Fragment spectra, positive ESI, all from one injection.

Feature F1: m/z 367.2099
strong (>30%): 293.2109 [C18H29O3+ (loss of H3NaO3)] 367.2086 [precursor]
medium (5-30%): 55.0546 [C4H7+] 67.0544 [C5H7+] 69.0700 [C5H9+] 71.0856 [C5H11+] 81.0699 [C6H9+] 83.0855 [C6H11+] 93.0698 [C7H9+] 95.0855 [C7H11+] 97.1012 [C7H13+] 99.0804 [C6H11O+] 107.0854 [C8H11+] 109.1012 [C8H13+] 121.1011 [C9H13+] 125.0960 [C8H13O+] 189.1121 [C9H17O4+] 196.1334 211.0940 [C9H16NaO4+] 275.2007 [C18H27O2+ (loss of H5NaO4)] 320.2220 348.2171
Assignment: Tentative composition C18H32NaO6+. This scan alone may not settle the call. (p = 0.73). Observed at 355 s.

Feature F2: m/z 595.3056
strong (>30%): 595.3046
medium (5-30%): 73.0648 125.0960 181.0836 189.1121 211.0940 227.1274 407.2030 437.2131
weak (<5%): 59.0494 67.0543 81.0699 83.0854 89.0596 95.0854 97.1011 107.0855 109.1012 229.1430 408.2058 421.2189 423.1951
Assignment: Small ions: 125.0960 C8H13O+, 109.1012 C8H13+, 107.0855 C8H11+, 97.1011 C7H13+, 95.0854 C7H11+, 89.0596 C4H9O2+, 83.0854 C6H11+, 81.0699 C6H9+, 73.0648 C4H9O+, 67.0543 C5H7+, 59.0494 C3H7O+. No formula scored well. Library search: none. Observed at 355 s.

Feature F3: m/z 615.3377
strong (>30%): 101.0597 [C5H9O2+]
medium (5-30%): 59.0494 [C3H7O+] 83.0854 [C6H11+] 89.0596 [C4H9O2+] 95.0855 [C7H11+] 97.1012 [C7H13+] 102.0630 107.0855 [C8H11+] 109.1011 [C8H13+] 125.0960 [C8H13O+] 133.0858 [C6H13O3+] 133.1011 [C10H13+] 151.1114 [C10H15O+] 183.1742 [C12H23O+] 189.1119 [C9H17O4+] 199.1692 [C12H23O2+] 213.1115 [C11H17O4+] 227.1275 [C12H19O4+] 253.1430 [C14H21O4+] 409.2213 [C22H33O7+] 427.2325 [C22H35O8+] 579.3140 [C31H47O10+ (loss of 2 H2O)]
Assignment: C31H51O12+; most likely C31H50O12 as [M+H]+. No structure assigned. (p = 0.77). Observed at 355 s.

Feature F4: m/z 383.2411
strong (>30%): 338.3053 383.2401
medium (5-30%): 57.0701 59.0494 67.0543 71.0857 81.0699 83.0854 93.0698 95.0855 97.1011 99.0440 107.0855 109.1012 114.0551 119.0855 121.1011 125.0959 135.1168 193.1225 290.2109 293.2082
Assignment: Small ions: 135.1168 C10H15+, 125.0959 C8H13O+, 121.1011 C9H13+, 119.0855 C9H11+, 114.0551 C5H8NO2+, 109.1012 C8H13+, 107.0855 C8H11+, 99.0440 C5H7O2+, 97.1011 C7H13+, 95.0855 C7H11+, 93.0698 C7H9+, 83.0854 C6H11+, 81.0699 C6H9+, 71.0857 C5H11+, 67.0543 C5H7+, 59.0494 C3H7O+, 57.0701 C4H9+. No formula scored well. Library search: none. Observed at 355 s.

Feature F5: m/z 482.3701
strong (>30%): 57.0338 [C3H5O+] 59.0494 [C3H7O+] 81.0699 [C6H9+] 95.0855 [C7H11+] 99.0804 [C6H11O+] 125.0960 [C8H13O+] 157.1223 [C9H17O2+] 183.1743 [C12H23O+]
medium (5-30%): 67.0543 [C5H7+] 69.0700 [C5H9+] 83.0855 [C6H11+] 89.0597 [C4H9O2+] 93.0699 [C7H9+] 97.1013 [C7H13+] 107.0855 [C8H11+] 109.1012 [C8H13+] 115.0753 [C6H11O2+] 117.0910 [C6H13O2+] 121.1010 [C9H13+] 133.1012 [C10H13+] 189.1125 [C9H17O4+] 277.2158
Assignment: Tentative composition C24H52NO8+. This scan alone may not settle the call. (p = 0.77). Observed at 355 s.
Ranked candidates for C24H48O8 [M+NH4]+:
  C=CCOCC(C)OCC(C)OCC(C)OCC(C)OCC(C)OCC(C)OCC(C)O (in silico) 10%
  C=CCOC(C)COC(C)COC(C)COC(C)COC(C)COC(C)COC(C)CO (in silico) 3%
  1,5,9,13,17,21,25,29-octaoxacyclodotriacontane, C1COCCCOCCCOCCCOCCCOCCCOCCCOCCCOC1 3%
  something else 84%

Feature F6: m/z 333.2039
strong (>30%): 149.0596 [C9H9O2+]
medium (5-30%): 105.0334 [C7H5O+] 150.0629 333.2034 [precursor]
Assignment: Tentative composition C18H30NaO4+. Another ion of the same compound would help confirm this. (p = 0.87). Observed at 356 s.

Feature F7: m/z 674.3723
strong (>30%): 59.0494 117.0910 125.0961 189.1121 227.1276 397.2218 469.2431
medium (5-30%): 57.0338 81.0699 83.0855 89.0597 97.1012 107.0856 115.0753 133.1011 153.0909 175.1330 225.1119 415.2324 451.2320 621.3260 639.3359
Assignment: Mass differences fit H2O + NH3 to 639.3359. Small ions: 133.1011 C10H13+, 125.0961 C8H13O+, 117.0910 C6H13O2+, 115.0753 C6H11O2+, 107.0856 C8H11+, 97.1012 C7H13+, 89.0597 C4H9O2+, 83.0855 C6H11+, 81.0699 C6H9+, 59.0494 C3H7O+, 57.0338 C3H5O+. Tentative formulas, best first: C33H56NO13+ 0.17. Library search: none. Observed at 357 s.

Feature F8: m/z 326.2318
strong (>30%): 110.0600 [C6H8NO+] 149.0596 [C9H9O2+] 156.0653 [C7H10NO3+]
medium (5-30%): 57.0701 [C4H9+] 67.0543 [C5H7+] 69.0700 [C5H9+] 71.0856 [C5H11+] 81.0698 [C6H9+] 82.0651 [C5H8N+] 95.0854 [C7H11+] 105.0334 [C7H5O+] 109.1011 [C8H13+] 112.0756 [C6H10NO+] 121.1011 [C9H13+] 128.0705 [C6H10NO2+] 135.1167 [C10H15+] 138.0549 [C7H8NO2+] 205.1950 [C15H25+] 280.2272 [C17H30NO2+ (loss of CH2O2)] 308.2224 [C18H30NO3+ (loss of H2O)] 326.2349 [precursor]
weak (<5%): 107.0855 [C8H11+]
Assignment: A weak lead: FA 16:2;O amide of glycine, C18H31NO4, [M+H]+. (p = 0.51). Observed at 357 s.

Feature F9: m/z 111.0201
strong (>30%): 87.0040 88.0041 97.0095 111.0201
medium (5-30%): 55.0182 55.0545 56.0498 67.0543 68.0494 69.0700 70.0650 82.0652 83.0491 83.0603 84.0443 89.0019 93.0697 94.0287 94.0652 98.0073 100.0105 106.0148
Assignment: Small ions: 55.0182 C3H3O+. No formula scored well. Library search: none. Observed at 357 s.

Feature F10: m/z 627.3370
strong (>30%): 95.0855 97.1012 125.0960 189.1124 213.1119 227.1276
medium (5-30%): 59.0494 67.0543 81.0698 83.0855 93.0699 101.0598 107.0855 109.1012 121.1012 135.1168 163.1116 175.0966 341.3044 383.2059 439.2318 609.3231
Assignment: Tentative formulas, best first: C32H51O12+ 0.86. If right, neutral C32H50O12, [M+H]+. Assuming C32H51O12+: fragments: 439.2318 C23H35O8+, 383.2059 C20H31O7+, 341.3044 C21H41O3+, 227.1276 C12H19O4+, 213.1119 C11H17O4+, 189.1124 C9H17O4+, 175.0966 C8H15O4+, 163.1116 C11H15O+, 135.1168 C10H15+, 125.0960 C8H13O+, 121.1012 C9H13+, 109.1012 C8H13+, 107.0855 C8H11+, 101.0598 C5H9O2+, 97.1012 C7H13+, 95.0855 C7H11+, 93.0699 C7H9+, 83.0855 C6H11+, 81.0698 C6H9+, 67.0543 C5H7+, 59.0494 C3H7O+. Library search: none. Observed at 358 s.

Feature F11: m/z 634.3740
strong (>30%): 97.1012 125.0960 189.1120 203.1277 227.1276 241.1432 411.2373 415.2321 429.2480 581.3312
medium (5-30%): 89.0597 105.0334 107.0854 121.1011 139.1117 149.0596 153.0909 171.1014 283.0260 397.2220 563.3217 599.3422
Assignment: Small ions: 171.1014 C9H15O3+, 139.1117 C9H15O+, 125.0960 C8H13O+, 121.1011 C9H13+, 107.0854 C8H11+, 97.1012 C7H13+, 89.0597 C4H9O2+. No formula scored well. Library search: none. Observed at 358 s.

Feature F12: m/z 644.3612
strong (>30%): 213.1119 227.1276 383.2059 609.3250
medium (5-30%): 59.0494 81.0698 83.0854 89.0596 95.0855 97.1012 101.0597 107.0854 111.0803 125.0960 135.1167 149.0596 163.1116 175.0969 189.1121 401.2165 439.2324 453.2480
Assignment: Mass differences fit H2O + NH3 to 609.3250. Small ions: 163.1116 C11H15O+, 135.1167 C10H15+, 125.0960 C8H13O+, 111.0803 C7H11O+, 107.0854 C8H11+, 101.0597 C5H9O2+, 97.1012 C7H13+, 95.0855 C7H11+, 89.0596 C4H9O2+, 83.0854 C6H11+, 81.0698 C6H9+, 59.0494 C3H7O+. Tentative formulas, best first: C32H54NO12+ 0.14. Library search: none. Observed at 358 s.

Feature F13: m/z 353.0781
strong (>30%): 81.0698 [C6H9+] 95.0855 [C7H11+] 109.1012 [C8H13+] 142.9385 [C2KO5+] 311.1259 353.0785 [precursor]
medium (5-30%): 57.0702 [C4H9+] 67.0543 [C5H7+] 69.0700 [C5H9+] 71.0856 [C5H11+] 79.0543 [C6H7+] 83.0855 [C6H11+] 86.0600 93.0699 [C7H9+] 105.0333 [C7H5O+] 107.0855 [C8H11+] 119.0853 [C9H11+] 121.1011 [C9H13+] 135.1166 [C10H15+] 166.0856 184.0965 312.1289
Assignment: C18H18KO5+; most likely C18H18O5 as [M+K]+. No structure assigned. This scan alone may not settle the call. (p = 0.72). Observed at 359 s.

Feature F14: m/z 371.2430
strong (>30%): 57.0702 [C4H9+] 97.1011 [C7H13+] 125.0960 [C8H13O+] 127.1117 [C8H15O+] 189.1120 [C9H17O4+] 268.2633 371.2422 [precursor]
medium (5-30%): 55.0545 [C4H7+] 67.0543 [C5H7+] 69.0699 [C5H9+] 81.0699 [C6H9+] 83.0855 [C6H11+] 85.0395 89.0596 [C4H9O2+] 93.0699 [C7H9+] 95.0855 [C7H11+] 107.0854 [C8H11+] 109.1012 [C8H13+] 111.0804 [C7H11O+] 227.1275 [C12H19O4+] 269.2671 282.2789
Assignment: Tentative composition C20H35O6+. (p = 0.88). Observed at 360 s.

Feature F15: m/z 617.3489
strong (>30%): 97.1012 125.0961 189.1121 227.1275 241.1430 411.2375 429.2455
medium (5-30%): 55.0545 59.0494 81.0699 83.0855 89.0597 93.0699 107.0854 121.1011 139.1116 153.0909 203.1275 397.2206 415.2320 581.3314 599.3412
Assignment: Small ions: 139.1116 C9H15O+, 125.0961 C8H13O+, 121.1011 C9H13+, 107.0854 C8H11+, 97.1012 C7H13+, 93.0699 C7H9+, 89.0597 C4H9O2+, 83.0855 C6H11+, 81.0699 C6H9+, 59.0494 C3H7O+, 55.0545 C4H7+. No formula scored well. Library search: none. Observed at 360 s.

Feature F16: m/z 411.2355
strong (>30%): 411.2343 [precursor]
medium (5-30%): 57.0701 [C4H9+] 81.0699 [C6H9+] 95.0855 [C7H11+] 99.0440 [C5H7O2+] 201.1485 [C11H21O3+] 211.0940 [C9H16NaO4+]
weak (<5%): 55.0545 [C4H7+] 67.0544 [C5H7+] 69.0699 [C5H9+] 71.0492 [C4H7O+] 83.0855 [C6H11+] 93.0698 [C7H9+] 97.1012 [C7H13+] 107.0855 [C8H11+] 109.1013 [C8H13+] 121.1013 [C9H13+] 125.0961 [C8H13O+] 127.1117 [C8H15O+] 133.1012 [C10H13+] 267.1202 [C12H20NaO5+] 323.2577
Assignment: Tentative composition C20H36NaO7+. Observed at 360 s.

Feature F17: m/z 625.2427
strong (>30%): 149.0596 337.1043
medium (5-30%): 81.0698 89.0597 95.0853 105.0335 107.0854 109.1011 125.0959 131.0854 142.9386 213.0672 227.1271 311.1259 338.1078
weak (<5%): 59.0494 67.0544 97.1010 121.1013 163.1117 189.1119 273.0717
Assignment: Small ions: 131.0854 C10H11+, 125.0959 C8H13O+, 109.1011 C8H13+, 107.0854 C8H11+, 95.0853 C7H11+, 89.0597 C4H9O2+, 81.0698 C6H9+. No formula scored well. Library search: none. Observed at 361 s.

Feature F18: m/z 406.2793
strong (>30%): 189.1121 [C9H17O4+] 201.1484 [C11H21O3+] 227.1276 245.1382 [C12H21O5+] 371.2426 [C20H35O6+ (loss of H2O + NH3)]
medium (5-30%): 57.0702 [C4H9+] 67.0544 [C5H7+] 81.0698 [C6H9+] 83.0855 [C6H11+] 97.1012 [C7H13+] 107.0854 [C8H11+] 109.1012 [C8H13+] 125.0960 [C8H13O+] 127.1116 [C8H15O+] 202.1519
weak (<5%): 69.0700 [C5H9+] 95.0855 [C7H11+] 145.1221 [C8H17O2+] 149.0597 [C9H9O2+] 171.1015 [C9H15O3+] 246.1415 372.2460
Assignment: Tentative composition C20H40NO7+. Observed at 361 s.

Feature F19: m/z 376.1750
strong (>30%): 149.0597 [C9H9O2+]
medium (5-30%): 105.0335 [C7H5O+ benzoyl] 150.0630
Assignment: [M+NH4]+ of C20H22O6, probably Triethylene glycol dibenzoate, O=C(OCCOCCOCCOC(=O)c1ccccc1)c1ccccc1. Likely class: Benzene and substituted derivatives. (p = 0.79). Observed at 361 s.
Ranked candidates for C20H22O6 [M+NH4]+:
  Triethylene glycol dibenzoate, O=C(OCCOCCOCCOC(=O)c1ccccc1)c1ccccc1 79%
  something else 21%

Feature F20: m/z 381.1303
strong (>30%): 381.1305 [precursor]
medium (5-30%): 57.0701 [C4H9+] 59.0494 [C3H7O+] 71.0855 [C5H11+] 81.0699 [C6H9+] 95.0855 [C7H11+] 125.0959 [C8H13O+] 173.1538 339.1103
weak (<5%): 69.0699 [C5H9+] 89.0596 [C4H9O2+] 93.0699 [C7H9+] 97.1011 [C7H13+] 107.0855 [C8H11+] 109.1013 [C8H13+] 115.0753 [C6H11O2+] 115.1116 [C7H15O+] 121.1012 [C9H13+] 133.1012 [C10H13+] 135.1165 [C10H15+] 338.1076 340.1139
Assignment: [M+Na]+ of C20H22O6; best candidate, uncertain: Triethylene glycol dibenzoate, O=C(OCCOCCOCCOC(=O)c1ccccc1)c1ccccc1. Likely class: Benzene and substituted derivatives. Another ion of the same compound would help confirm this. (p = 0.54). Observed at 362 s.

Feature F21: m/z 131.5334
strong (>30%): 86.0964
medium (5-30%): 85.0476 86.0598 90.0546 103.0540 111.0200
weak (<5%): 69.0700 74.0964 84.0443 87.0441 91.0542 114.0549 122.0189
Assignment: No formula scored well. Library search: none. Observed at 363 s.

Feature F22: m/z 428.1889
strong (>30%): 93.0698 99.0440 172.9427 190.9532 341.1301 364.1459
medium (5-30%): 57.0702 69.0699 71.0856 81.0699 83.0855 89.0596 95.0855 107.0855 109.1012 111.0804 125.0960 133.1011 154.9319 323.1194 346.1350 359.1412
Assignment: Small ions: 133.1011 C10H13+, 125.0960 C8H13O+, 111.0804 C7H11O+, 109.1012 C8H13+, 107.0855 C8H11+, 99.0440 C5H7O2+, 95.0855 C7H11+, 93.0698 C7H9+, 89.0596 C4H9O2+, 83.0855 C6H11+, 81.0699 C6H9+, 71.0856 C5H11+, 69.0699 C5H9+, 57.0702 C4H9+. No formula scored well. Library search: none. Observed at 364 s.

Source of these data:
Source given for the study: built environment
Acquired on: Q Exactive
Study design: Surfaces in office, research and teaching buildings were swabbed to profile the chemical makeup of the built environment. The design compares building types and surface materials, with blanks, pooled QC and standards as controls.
This injection: setting: teaching building; surface location: stair_handrail; material: metal surface swab; method: C18 positive ESI Q Exactive Plus; extract: 50% ethanol
Dataset: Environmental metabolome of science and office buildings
